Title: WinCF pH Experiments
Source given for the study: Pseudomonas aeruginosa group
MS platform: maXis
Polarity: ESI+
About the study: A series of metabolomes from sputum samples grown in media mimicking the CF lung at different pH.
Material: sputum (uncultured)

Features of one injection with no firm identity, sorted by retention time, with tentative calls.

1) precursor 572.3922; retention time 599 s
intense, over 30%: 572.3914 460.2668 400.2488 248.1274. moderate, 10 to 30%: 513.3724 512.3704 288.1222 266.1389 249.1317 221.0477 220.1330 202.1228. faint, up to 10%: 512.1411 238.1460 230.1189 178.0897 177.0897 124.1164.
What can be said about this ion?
Mass differences fit C2H4O2 to 512.3704. No formula scored well. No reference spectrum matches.

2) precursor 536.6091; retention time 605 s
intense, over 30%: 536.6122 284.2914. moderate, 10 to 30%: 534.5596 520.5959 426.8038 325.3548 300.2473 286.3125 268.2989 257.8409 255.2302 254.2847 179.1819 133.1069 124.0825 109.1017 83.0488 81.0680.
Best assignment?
Tentative composition C37H78N+. A better scan would help confirm this. Some main peaks are unassigned, so the spectrum may be mixed.

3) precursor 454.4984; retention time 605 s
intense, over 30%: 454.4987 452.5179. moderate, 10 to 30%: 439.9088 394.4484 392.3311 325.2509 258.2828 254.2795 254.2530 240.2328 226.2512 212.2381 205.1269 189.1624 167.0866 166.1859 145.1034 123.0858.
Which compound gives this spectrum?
Ion formula C30H64NO+; adduct and structure open. A better scan would help confirm this. Some main peaks are unassigned, so the spectrum may be mixed.

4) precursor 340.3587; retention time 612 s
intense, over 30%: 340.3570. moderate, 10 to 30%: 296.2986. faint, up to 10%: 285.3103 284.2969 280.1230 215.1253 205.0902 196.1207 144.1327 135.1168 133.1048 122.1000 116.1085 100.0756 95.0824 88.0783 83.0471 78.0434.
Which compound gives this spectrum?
Tentative composition C22H46NO+. A better scan would help confirm this.

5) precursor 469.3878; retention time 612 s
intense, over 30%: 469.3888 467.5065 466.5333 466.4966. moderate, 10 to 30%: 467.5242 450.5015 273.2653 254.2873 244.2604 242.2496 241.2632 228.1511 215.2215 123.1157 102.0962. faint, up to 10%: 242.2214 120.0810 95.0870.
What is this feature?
Low-mass fragments fit 120.0810 C8H10N+. Often a marker: 120.0810 (phenylalanine immonium); isomers are possible. No formula scored well. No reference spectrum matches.

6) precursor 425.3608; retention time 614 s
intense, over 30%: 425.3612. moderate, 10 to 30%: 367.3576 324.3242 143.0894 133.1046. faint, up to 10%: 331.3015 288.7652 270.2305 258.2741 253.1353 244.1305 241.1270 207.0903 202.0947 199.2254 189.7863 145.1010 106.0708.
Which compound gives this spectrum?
Low-mass fragments fit 145.1010 C11H13+. No formula scored well. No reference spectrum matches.

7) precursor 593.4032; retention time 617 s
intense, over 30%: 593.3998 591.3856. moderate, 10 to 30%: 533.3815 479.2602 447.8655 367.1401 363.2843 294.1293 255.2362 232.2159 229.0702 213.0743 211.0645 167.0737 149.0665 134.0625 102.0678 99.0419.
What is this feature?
Tentative composition C32H58NaO8+. Another ion of the same compound would help confirm this.

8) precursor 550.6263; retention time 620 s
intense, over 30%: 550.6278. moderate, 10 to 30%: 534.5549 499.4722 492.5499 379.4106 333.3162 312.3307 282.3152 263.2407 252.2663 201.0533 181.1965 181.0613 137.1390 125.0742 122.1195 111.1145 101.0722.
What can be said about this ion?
Tentative composition C38H80N+. A better scan would help confirm this. Some main peaks are unassigned, so the spectrum may be mixed.

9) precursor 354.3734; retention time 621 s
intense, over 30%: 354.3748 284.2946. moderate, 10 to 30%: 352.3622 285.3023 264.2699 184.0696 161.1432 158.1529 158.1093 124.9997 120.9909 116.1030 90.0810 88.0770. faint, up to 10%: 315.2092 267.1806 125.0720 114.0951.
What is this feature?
Likely formula C23H47NO ([M+H]+, ion C23H48NO+). Confidence 0.74.
Peak formulas, by exact mass: 158.1529: C9H20NO+ (loss of C14H28) | 284.2946: C18H38NO+ (loss of C5H10) | 354.3748: C23H48NO+ (precursor)

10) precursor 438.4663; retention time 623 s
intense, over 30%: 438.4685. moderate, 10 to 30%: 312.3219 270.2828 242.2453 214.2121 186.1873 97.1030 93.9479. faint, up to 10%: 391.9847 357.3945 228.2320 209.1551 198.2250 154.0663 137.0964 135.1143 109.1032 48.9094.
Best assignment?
Low-mass fragments fit 137.0964 C9H13O+. No formula scored well. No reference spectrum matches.

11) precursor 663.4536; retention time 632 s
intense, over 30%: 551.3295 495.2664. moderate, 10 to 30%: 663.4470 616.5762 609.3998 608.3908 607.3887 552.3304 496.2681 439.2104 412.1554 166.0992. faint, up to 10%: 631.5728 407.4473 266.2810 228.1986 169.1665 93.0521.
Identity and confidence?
Likely formula C42H63O4P ([M+H]+, ion C42H64O4P+). Likely class: Organic phosphoric acids and derivatives. Confidence 0.80.
Peak formulas, by exact mass: 495.2664: C30H40O4P+ (loss of C12H24) | 551.3295: C34H48O4P+ (loss of C8H16) | 607.3887: C38H56O4P+ (loss of C4H8) | 663.4470: C42H64O4P+ (precursor)
Structure candidates for C42H63O4P [M+H]+, most likely first: 43% Tris(2,4-di-tert-butylphenyl)phosphate, CC(C)(C)c1ccc(OP(=O)(Oc2ccc(C(C)(C)C)cc2C(C)(C)C)Oc2ccc(C(C)(C)C)cc2C(C)(C)C)c(C(C)(C)C)c1 | 5% tris(2,6-ditert-butylphenyl) phosphate, CC(C)(C)c1cccc(C(C)(C)C)c1OP(=O)(Oc1c(C(C)(C)C)cccc1C(C)(C)C)Oc1c(C(C)(C)C)cccc1C(C)(C)C | 3% tris(2,5-ditert-butylphenyl) phosphate, CC(C)(C)c1ccc(C(C)(C)C)c(OP(=O)(Oc2cc(C(C)(C)C)ccc2C(C)(C)C)Oc2cc(C(C)(C)C)ccc2C(C)(C)C)c1 | 49% something else

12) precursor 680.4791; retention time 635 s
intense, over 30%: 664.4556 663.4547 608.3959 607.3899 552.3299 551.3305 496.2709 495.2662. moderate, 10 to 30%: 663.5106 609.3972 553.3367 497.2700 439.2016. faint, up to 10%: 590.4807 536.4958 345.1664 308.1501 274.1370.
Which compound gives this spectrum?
Likely Tris(2,4-di-tert-butylphenyl)phosphate, CC(C)(C)c1ccc(OP(=O)(Oc2ccc(C(C)(C)C)cc2C(C)(C)C)Oc2ccc(C(C)(C)C)cc2C(C)(C)C)c(C(C)(C)C)c1 (C42H63O4P, [M+NH4]+). Likely class: Organic phosphoric acids and derivatives. Confidence 0.81.
Peak formulas, by exact mass: 439.2016: C26H32O4P+ | 495.2662: C30H40O4P+ (loss of C12H27N) | 551.3305: C34H48O4P+ (loss of C8H19N) | 607.3899: C38H56O4P+ (loss of C4H11N) | 663.4547: C42H64O4P+ (loss of NH3)
Structure candidates for C42H63O4P [M+NH4]+, most likely first: 81% Tris(2,4-di-tert-butylphenyl)phosphate, CC(C)(C)c1ccc(OP(=O)(Oc2ccc(C(C)(C)C)cc2C(C)(C)C)Oc2ccc(C(C)(C)C)cc2C(C)(C)C)c(C(C)(C)C)c1 | 19% something else

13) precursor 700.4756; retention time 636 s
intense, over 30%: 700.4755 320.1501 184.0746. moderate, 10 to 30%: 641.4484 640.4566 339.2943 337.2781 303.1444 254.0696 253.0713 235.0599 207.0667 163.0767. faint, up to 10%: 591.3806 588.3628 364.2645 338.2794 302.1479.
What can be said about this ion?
Mass differences fit C2H4O2 to 640.4566. No formula scored well. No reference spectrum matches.

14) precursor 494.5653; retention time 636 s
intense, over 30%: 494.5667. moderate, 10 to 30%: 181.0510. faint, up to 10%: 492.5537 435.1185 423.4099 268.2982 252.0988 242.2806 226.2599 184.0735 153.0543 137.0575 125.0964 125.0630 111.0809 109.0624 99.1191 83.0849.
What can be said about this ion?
Tentative composition C34H72N+.

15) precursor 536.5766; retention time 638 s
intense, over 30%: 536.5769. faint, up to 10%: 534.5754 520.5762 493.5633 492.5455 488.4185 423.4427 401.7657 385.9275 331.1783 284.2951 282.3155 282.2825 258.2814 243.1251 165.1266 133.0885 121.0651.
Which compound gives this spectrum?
Tentative composition C36H74NO+.

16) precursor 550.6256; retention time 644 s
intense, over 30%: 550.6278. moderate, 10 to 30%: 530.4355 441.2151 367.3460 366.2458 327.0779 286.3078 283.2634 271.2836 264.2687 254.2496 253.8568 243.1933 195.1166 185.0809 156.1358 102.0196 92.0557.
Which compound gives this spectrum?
Tentative composition C38H80N+. A better scan would help confirm this. Some main peaks are unassigned, so the spectrum may be mixed.

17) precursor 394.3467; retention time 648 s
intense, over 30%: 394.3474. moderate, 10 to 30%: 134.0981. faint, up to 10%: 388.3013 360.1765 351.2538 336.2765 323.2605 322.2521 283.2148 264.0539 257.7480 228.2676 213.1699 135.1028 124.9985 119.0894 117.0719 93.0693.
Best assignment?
Ion formula C28H44N+; adduct and structure open. A better scan would help confirm this.

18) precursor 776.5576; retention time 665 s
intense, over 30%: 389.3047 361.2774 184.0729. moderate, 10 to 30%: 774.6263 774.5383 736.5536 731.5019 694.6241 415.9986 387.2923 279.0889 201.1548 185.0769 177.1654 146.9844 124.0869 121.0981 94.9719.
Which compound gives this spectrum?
Tentative composition C45H79NO7P+.
Peak formulas, by exact mass: 146.9844: C4H4O4P+ | 184.0729: C5H15NO4P+ | 279.0889: C17H13NO3+• | 361.2774: C26H35N+• | 387.2923: C28H37N+• | 389.3047: C25H41O3+ | 731.5019: C43H72O7P+ (loss of C2H7N)

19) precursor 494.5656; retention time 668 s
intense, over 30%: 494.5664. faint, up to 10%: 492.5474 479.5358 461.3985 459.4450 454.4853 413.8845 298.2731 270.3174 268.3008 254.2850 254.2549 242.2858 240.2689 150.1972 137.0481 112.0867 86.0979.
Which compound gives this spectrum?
Tentative composition C34H72N+.

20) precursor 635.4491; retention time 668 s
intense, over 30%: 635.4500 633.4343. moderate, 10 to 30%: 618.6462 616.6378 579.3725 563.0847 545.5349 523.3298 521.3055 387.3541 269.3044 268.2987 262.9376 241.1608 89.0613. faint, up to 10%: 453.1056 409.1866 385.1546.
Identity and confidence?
Tentative composition C35H64NaO8+. Another ion of the same compound would help confirm this.

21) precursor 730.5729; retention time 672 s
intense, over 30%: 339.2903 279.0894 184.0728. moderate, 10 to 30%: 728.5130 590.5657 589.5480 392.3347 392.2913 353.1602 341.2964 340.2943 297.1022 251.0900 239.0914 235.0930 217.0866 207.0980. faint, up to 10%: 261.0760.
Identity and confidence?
Tentative composition C41H81NO7P+. Likely class: Glycerophospholipids. Confidence 0.78.
Peak formulas, by exact mass: 184.0728: C5H15NO4P+ | 217.0866: C13H13O3+ | 339.2903: C21H39O3+ | 392.2913: C20H43NO4P+ | 590.5657: C35H77NO3P+ (loss of C6H4O4)

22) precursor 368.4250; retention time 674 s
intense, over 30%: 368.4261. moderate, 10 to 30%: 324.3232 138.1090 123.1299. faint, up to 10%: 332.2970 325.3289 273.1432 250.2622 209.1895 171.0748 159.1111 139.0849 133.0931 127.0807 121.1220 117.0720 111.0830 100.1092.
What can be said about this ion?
Tentative composition C25H54N+.

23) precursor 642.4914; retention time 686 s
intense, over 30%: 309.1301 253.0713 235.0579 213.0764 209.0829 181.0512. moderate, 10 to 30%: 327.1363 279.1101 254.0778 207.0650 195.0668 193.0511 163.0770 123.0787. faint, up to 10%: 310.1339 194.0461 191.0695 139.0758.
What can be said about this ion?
Tentative composition C36H68NO8+. Confidence 0.79.
Peak formulas, by exact mass: 139.0758: C8H11O2+ | 181.0512: C12H7NO+• | 191.0695: C11H11O3+ | 193.0511: C13H7NO+• | 195.0668: C13H9NO+• | 207.0650: C11H11O4+ | 209.0829: C14H11NO+• | 213.0764: C10H13O5+ | 253.0713: C12H13O6+ | 254.0778: C12H14O6+• | 279.1101: C14H17NO5+•

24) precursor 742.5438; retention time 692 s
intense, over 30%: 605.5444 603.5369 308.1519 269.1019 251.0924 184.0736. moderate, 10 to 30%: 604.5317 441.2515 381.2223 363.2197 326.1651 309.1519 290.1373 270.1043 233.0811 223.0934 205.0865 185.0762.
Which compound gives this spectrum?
Tentative composition C41H77NO8P+. A better scan would help confirm this. Confidence 0.71.
Peak formulas, by exact mass: 184.0736: C5H15NO4P+ | 205.0865: C12H13O3+ | 233.0811: C13H13O4+ | 251.0924: C13H15O5+ | 308.1519: C17H25O3P+• | 363.2197: C24H29NO2+• | 381.2223: C28H29O+ | 603.5369: C39H71O4+ (loss of C2H6NO4P) | 604.5317: C38H70NO4+ (loss of C3H7O4P)

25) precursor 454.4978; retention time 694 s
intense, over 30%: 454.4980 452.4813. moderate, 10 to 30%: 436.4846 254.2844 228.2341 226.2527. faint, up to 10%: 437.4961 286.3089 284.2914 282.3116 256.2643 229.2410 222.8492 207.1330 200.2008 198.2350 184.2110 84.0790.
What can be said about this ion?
Likely formula C30H63NO ([M+H]+, ion C30H64NO+).
